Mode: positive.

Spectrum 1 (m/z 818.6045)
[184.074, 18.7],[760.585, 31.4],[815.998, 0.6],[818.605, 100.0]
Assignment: Ion formula probably C48H85NO7P+. A better scan would help confirm this. Retention 393 s.

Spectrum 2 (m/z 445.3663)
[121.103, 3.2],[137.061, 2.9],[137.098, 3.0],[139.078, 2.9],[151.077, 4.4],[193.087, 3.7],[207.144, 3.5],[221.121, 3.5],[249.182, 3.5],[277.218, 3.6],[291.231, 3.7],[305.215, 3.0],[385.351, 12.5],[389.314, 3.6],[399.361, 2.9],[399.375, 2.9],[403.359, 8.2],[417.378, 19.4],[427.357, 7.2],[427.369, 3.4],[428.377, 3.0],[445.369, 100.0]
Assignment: Composition C29H49O3+; not identified further. A better scan would help confirm this. Retention 394 s.

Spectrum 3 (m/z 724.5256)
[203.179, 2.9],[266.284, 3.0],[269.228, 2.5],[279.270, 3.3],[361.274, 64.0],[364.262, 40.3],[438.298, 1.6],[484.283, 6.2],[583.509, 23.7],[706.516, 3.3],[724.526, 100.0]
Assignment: Tentatively the lipid PE O-36:5 (C41H74NO7P, [M+H]+). Confidence 0.59. Retention 395 s.
Fragment ions: 724.526 precursor | 706.516 C41H73NO6P+ (loss of H2O) | 583.509 C39H67O3+ | 484.283 C25H43NO6P+ | 361.274 C23H37O3+ | 279.270 C19H35O+ | 266.284 C18H36N+ | 203.179 C15H23+

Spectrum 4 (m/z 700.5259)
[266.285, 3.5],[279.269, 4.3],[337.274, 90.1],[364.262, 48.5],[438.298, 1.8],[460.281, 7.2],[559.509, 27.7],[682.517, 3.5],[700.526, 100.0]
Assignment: Tentatively the lipid PE O-34:3 (C39H74NO7P, [M+H]+). Confidence 0.58. Retention 400 s.
Fragment ions: 700.526 precursor | 559.509 C37H67O3+ | 460.281 C23H43NO6P+ | 337.274 C21H37O3+ | 279.269 C19H35O+

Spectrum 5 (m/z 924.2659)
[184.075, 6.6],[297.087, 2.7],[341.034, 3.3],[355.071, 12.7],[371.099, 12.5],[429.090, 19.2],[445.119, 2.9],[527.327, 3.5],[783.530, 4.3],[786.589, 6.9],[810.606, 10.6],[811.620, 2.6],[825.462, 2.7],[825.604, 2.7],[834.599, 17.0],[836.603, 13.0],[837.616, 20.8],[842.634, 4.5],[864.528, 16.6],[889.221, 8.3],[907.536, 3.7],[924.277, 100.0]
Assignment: Likely siloxane background ion. A better scan would help confirm this. Confidence 0.93. Retention 404 s.

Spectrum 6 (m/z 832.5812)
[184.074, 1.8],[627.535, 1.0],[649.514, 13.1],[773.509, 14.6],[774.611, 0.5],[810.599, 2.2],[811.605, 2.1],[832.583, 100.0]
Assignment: Likely formula C46H84NO8P ([M+Na]+, ion C46H84NNaO8P+). Class: Glycerophospholipids. Confidence 0.80. Retention 409 s.
Fragment ions: 832.583 precursor | 773.509 C43H75NaO8P+ (loss of C3H9N)

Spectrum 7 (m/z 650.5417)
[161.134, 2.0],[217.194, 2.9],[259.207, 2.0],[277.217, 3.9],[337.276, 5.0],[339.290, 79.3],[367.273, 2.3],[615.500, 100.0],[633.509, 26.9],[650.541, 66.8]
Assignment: Likely formula C39H68O6 ([M+NH4]+, ion C39H72NO6+). Confidence 0.80. Retention 412 s.
Fragment ions: 650.541 precursor | 633.509 C39H69O6+ (loss of NH3) | 615.500 C39H67O5+ (loss of H2O + NH3) | 339.290 C21H39O3+ | 337.276 C21H37O3+

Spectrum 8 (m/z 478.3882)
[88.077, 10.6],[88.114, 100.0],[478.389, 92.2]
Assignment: Ion formula probably C29H52NO4+. Confidence 0.64. Retention 416 s.
Fragment ions: 478.389 precursor | 88.114 C5H14N+ | 88.077 C4H10NO+

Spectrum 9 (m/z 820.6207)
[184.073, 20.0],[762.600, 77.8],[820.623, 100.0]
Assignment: Likely formula C48H86NO7P ([M+H]+, ion C48H87NO7P+). Class: Glycerophospholipids. Confidence 0.82. Retention 427 s.
Fragment ions: 820.623 precursor | 184.073 C5H15NO4P+

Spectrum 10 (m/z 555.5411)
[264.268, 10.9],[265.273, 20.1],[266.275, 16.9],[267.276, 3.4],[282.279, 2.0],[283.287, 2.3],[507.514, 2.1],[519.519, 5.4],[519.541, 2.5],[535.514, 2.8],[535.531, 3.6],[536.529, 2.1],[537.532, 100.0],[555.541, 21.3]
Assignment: Mass differences fit H2O to 537.532. Tentative formulas, best first: C34H71N2O3+ (score 0.50, explains 52%). Retention 428 s.

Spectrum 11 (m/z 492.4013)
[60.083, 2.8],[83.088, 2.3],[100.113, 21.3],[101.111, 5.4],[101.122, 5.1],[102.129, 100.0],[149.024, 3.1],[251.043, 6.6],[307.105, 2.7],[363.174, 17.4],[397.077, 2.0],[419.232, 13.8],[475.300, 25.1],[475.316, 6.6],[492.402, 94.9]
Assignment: Low-mass fragments fit 102.129 C6H16N+, 100.113 C6H14N+. Retention 435 s.

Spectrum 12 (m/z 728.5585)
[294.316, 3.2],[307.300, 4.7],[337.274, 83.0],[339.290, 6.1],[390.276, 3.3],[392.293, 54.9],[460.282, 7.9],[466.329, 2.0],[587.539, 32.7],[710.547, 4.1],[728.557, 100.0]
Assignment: Tentatively the lipid PE O-36:3 (C41H78NO7P, [M+H]+). Confidence 0.52. Retention 436 s.
Fragment ions: 728.557 precursor | 710.547 C41H77NO6P+ (loss of H2O) | 587.539 C39H71O3+ | 460.282 C23H43NO6P+ | 339.290 C21H39O3+ | 337.274 C21H37O3+ | 307.300 C21H39O+

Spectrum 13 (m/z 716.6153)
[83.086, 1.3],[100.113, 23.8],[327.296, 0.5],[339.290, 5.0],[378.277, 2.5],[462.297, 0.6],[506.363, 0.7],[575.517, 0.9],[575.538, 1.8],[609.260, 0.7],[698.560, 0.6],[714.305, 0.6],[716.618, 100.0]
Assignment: Low-mass fragments fit 100.113 C6H14N+, 83.086 C6H11+. Retention 438 s.

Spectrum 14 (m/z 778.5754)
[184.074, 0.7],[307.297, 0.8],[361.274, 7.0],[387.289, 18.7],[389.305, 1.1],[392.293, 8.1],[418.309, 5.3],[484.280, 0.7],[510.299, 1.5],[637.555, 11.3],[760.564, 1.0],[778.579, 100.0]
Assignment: Tentatively the lipid PE O-40:6 (C45H80NO7P, [M+H]+). Confidence 0.55. Retention 439 s.
Fragment ions: 778.579 precursor | 760.564 C45H79NO6P+ (loss of H2O) | 510.299 C27H45NO6P+ | 389.305 C25H41O3+ | 387.289 C25H39O3+ | 361.274 C23H37O3+

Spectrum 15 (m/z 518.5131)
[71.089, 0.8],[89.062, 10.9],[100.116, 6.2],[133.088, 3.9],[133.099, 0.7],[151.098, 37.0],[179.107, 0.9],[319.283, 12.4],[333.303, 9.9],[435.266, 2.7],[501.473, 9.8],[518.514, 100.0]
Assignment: Ion formula probably C31H68NO4+. Confidence 0.72. Retention 441 s.
Fragment ions: 518.514 precursor | 333.303 C19H41O4+ | 319.283 C18H39O4+ | 151.098 C6H15O4+
Candidates for C31H64O4 [M+NH4]+, with the chance of each: 2-[2-(2-pentacosoxyethoxy)ethoxy]ethanol, CCCCCCCCCCCCCCCCCCCCCCCCCOCCOCCOCCO: 0.39 | 1-[2-[2-(2-dodecoxyethoxy)ethoxy]ethoxy]tridecane, CCCCCCCCCCCCCOCCOCCOCCOCCCCCCCCCCCC: 0.19 | something else: 0.42

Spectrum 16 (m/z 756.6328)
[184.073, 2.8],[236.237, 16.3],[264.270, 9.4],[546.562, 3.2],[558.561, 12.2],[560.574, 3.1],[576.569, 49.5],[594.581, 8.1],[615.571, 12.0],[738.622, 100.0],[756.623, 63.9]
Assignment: Mass differences fit H2O to 738.622, C6H12O6 to 576.569. Tentative formulas, best first: C44H86NO8+ (score 0.57, explains 92%); C51H82NO3+ (score 0.20, explains 88%); C44H87NO6P+ (score 0.15, explains 92%). Top candidate: [M+H]+ of C44H85NO8. Under C44H86NO8+: assigned ions: 738.622 C44H84NO7+, 615.571 C41H75O3+, 594.581 C38H76NO3+, 576.569 C38H74NO2+, 558.561 C38H72NO+, 264.270 C18H34N+, 236.237 C16H30N+. Retention 441 s.

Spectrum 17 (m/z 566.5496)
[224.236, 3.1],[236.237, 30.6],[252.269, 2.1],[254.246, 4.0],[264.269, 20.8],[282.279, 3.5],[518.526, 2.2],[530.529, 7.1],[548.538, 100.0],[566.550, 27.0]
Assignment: Tentatively the lipid Cer 36:1;O2 (C36H71NO3, [M+H]+). Confidence 0.65. Retention 445 s.
Fragment ions: 566.550 precursor | 548.538 C36H70NO2+ (loss of H2O) | 530.529 C36H68NO+ (loss of 2 H2O) | 264.269 C18H34N+ | 236.237 C16H30N+

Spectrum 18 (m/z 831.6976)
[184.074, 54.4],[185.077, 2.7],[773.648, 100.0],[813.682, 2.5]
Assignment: Likely the lipid SM 42:1;O3 (C47H95N2O7P, [M+H]+). A better scan would help confirm this. Confidence 0.71. Retention 447 s.
Fragment ions: 184.074 C5H15NO4P+

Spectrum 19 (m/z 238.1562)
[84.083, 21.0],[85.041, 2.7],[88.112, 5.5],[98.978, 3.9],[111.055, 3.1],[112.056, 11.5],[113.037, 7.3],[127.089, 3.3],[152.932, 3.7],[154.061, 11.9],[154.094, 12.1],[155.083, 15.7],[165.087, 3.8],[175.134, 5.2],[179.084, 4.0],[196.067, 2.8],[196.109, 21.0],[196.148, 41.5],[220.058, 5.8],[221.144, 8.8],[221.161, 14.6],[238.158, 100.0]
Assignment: Ion formula probably C12H20N3O2+. A better scan would help confirm this. Retention 448 s.

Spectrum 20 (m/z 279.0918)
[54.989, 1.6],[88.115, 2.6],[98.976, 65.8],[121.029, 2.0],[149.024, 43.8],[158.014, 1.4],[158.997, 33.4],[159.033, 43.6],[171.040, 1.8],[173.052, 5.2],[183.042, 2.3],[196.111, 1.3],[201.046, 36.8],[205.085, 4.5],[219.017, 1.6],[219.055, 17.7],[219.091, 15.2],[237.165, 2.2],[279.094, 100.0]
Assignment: Likely metal adduct ion. Confidence 0.56. Retention 448 s.

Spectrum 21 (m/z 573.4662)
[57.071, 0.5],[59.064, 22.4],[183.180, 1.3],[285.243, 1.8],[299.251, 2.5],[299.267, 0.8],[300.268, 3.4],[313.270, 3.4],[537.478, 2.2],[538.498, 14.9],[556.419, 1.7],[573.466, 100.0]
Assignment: Ion formula probably C35H66KO3+. This ion alone may not settle the call. Retention 448 s.

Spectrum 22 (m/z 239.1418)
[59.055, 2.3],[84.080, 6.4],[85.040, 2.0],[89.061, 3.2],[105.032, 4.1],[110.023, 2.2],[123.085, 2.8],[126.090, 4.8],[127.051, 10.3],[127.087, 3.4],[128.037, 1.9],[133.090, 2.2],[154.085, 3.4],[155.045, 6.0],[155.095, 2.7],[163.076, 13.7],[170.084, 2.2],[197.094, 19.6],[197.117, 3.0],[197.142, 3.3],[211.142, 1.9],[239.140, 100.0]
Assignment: Low-mass fragments fit 89.061 C4H9O2+. Commonly read as 89.061 (polyethylene glycol unit), though other structures fit. Retention 450 s.

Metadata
Species: Homo sapiens
Clinical group: scleroderma with PAH
Material: plasma
Treatment: rest
Method: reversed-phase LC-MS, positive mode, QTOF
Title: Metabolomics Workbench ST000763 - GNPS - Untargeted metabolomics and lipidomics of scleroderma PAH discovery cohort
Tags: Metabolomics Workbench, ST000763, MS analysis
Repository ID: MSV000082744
